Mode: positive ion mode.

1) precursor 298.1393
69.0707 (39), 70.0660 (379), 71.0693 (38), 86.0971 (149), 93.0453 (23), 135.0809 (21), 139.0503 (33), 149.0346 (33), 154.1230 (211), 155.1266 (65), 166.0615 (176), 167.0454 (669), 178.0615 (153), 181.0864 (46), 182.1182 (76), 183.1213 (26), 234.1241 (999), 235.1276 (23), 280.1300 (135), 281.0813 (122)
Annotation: Mass differences fit H2O to 280.1300, CH2O2 + H2O to 234.1241. Fragments with one fitting formula: 86.0971 C5H12N+, 70.0660 C4H8N+. Commonly read as 70.0660 (proline immonium), though other structures fit. Candidate ion formulas, none certain: C13H20N3O5+ (score 0.81, explains 84%). The first would be C13H19N3O5 as [M+H]+. Retention time: 653 s.

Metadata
Species: Mus musculus
Acquired on: Q-Exactive
Study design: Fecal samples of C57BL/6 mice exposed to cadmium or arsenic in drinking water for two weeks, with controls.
Sample: medium: drinking water; time: 2 weeks exposure; material: feces; method: nanoLC Q-Exactive positive DDA; strain: C57BL/6
Study: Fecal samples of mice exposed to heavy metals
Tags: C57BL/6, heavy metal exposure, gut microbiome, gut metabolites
